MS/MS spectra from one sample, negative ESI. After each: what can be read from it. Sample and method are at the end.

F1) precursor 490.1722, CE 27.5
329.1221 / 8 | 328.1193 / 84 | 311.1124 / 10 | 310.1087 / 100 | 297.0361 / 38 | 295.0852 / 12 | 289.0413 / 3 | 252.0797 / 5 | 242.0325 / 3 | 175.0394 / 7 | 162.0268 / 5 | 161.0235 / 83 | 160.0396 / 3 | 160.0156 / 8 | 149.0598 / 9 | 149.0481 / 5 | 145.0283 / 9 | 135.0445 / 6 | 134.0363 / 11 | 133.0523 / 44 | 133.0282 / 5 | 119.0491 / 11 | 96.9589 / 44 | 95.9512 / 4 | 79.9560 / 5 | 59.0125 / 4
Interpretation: Neutral losses: C6H10O5 to 328.1193, C6H12O6 to 310.1087. Low-mass fragments fit 133.0523 C6H5N4-.

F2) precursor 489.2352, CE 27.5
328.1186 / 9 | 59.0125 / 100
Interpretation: Candidate ion formulas, none certain: C24H33N4O7- (100% of fragment height).

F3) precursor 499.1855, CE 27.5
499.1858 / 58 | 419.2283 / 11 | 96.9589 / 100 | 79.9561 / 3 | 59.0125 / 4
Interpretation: Tentative composition C20H35O12S-.

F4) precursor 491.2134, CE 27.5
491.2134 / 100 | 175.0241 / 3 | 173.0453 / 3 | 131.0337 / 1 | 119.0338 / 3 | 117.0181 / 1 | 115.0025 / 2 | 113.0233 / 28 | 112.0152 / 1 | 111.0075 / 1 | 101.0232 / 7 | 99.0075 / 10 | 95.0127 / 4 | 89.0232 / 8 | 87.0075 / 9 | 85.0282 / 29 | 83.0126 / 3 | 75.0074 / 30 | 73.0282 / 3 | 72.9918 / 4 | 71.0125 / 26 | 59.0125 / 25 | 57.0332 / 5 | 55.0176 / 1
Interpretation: Tentative composition C22H35O12-. This spectrum alone may not be enough to confirm it.

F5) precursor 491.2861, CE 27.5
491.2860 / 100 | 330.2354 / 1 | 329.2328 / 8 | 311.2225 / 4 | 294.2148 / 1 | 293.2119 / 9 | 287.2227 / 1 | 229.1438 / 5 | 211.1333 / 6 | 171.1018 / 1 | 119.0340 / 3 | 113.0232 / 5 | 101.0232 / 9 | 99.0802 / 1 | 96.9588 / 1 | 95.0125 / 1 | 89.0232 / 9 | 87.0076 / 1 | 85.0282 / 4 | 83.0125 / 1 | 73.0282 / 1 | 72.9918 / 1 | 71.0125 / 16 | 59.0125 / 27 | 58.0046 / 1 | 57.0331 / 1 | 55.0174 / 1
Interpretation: Tentative composition C24H43O10-. This spectrum alone may not be enough to confirm it.

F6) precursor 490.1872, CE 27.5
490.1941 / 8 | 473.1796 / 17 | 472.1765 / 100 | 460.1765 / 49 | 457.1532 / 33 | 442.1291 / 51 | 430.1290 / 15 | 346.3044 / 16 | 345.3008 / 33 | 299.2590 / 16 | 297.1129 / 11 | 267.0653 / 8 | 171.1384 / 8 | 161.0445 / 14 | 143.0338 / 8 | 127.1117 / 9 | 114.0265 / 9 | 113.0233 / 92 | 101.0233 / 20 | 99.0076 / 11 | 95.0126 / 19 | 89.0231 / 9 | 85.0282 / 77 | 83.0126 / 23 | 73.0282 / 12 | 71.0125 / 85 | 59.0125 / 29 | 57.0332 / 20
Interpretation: Candidate ion formulas, none certain: C20H32N3O9S- (84% of fragment height). Neutral losses: H2O to 472.1765, CH2O to 460.1765.

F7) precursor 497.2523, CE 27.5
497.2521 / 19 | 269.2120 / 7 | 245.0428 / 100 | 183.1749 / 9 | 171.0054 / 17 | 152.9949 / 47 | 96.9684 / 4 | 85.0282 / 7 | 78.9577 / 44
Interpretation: Likely formula C22H43O10P ([M-H]-, ion C22H42O10P-).

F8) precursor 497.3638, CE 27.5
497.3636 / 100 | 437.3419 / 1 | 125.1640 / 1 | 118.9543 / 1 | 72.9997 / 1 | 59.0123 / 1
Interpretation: The ion is C32H49O4-.

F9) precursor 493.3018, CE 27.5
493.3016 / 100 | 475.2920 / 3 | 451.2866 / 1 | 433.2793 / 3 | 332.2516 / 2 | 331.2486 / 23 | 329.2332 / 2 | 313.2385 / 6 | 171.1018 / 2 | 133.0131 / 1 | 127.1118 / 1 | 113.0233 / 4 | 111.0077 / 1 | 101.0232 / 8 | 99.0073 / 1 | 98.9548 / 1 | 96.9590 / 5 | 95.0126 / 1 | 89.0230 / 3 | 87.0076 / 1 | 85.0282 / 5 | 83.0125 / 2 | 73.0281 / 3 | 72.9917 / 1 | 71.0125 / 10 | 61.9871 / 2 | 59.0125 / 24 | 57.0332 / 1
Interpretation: Neutral losses: H2O to 475.2920, C6H10O5 to 331.2486, C6H12O6 to 313.2385.

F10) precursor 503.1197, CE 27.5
503.1196 / 35 = C24H23O12- precursor | 300.0592 / 9 | 299.0558 / 100 = C16H11O6- | 298.0481 / 55 = C16H10O6-• | 284.0316 / 26 | 283.0246 / 89 | 256.0351 / 7 | 255.0296 / 58 | 227.0345 / 16 = C13H7O4- | 211.0394 / 3
Interpretation: [M-H]- of C24H24O12; a weak lead is Rhamnocitrin 3-(6''-acetylglucoside), COc1cc(O)c2c(=O)c(OC3OC(COC(C)=O)C(O)C(O)C3O)c(-c3ccc(O)cc3)oc2c1 or something close to it.
Possible structures for C24H24O12 [M-H]- (probability): Rhamnocitrin 3-(6''-acetylglucoside), COc1cc(O)c2c(=O)c(OC3OC(COC(C)=O)C(O)C(O)C3O)c(-c3ccc(O)cc3)oc2c1 (0.05); COc1ccc(-c2oc3cc(O)cc(O)c3c(=O)c2OC2OC(COC(C)=O)C(O)C(O)C2O)cc1 (in silico) (0.05); COc1ccc(-c2oc3cc(OC4OC(COC(C)=O)C(O)C(O)C4O)cc(O)c3c(=O)c2O)cc1 (0.04); other (0.86)

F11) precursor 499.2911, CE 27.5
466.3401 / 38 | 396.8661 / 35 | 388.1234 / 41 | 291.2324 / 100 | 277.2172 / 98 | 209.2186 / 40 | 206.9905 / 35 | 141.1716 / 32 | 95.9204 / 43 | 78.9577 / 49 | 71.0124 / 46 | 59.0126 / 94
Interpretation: Tentative composition C26H43O9-.

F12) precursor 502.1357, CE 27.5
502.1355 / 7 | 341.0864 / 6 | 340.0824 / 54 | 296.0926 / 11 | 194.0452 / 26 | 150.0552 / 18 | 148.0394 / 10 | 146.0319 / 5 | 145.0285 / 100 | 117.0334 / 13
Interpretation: Neutral losses: C6H10O5 to 340.0824.

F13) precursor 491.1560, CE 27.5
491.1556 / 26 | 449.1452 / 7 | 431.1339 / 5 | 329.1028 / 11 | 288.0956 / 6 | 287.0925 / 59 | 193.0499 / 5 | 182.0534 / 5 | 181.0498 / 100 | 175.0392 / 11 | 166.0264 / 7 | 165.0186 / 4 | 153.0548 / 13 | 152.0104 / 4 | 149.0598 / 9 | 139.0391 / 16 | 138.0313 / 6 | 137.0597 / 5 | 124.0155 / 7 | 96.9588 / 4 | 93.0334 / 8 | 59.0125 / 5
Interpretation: Neutral losses: C6H10O5 to 329.1028. Low-mass fragments fit 166.0264 C6H4N3O3-, 138.0313 C5H4N3O2-.

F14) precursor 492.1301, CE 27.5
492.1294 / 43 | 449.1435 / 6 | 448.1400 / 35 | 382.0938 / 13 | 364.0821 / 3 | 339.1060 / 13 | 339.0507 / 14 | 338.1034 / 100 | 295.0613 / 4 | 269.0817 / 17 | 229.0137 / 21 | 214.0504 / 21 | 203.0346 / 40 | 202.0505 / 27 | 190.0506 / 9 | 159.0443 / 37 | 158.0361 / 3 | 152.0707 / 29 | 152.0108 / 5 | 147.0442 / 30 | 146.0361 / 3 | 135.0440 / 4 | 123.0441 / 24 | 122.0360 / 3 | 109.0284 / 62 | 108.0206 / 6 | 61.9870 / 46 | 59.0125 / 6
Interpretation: Neutral losses: CO2 to 448.1400. Low-mass fragments fit 108.0206 C4H2N3O-.

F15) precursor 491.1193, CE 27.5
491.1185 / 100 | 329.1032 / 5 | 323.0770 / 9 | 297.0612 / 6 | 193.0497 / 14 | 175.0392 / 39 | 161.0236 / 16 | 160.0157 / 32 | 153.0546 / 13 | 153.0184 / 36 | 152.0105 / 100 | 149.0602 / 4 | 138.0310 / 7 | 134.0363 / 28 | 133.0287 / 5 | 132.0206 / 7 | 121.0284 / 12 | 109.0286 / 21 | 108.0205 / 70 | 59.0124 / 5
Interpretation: Low-mass fragments fit 138.0310 C5H4N3O2-, 108.0205 C4H2N3O-.

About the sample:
Source given for the study: Portulaca oleracea
Instrument: Q Exactive
Project: Reference metabolome of Portulaca oleracea, several tissues, redundant spectra removed
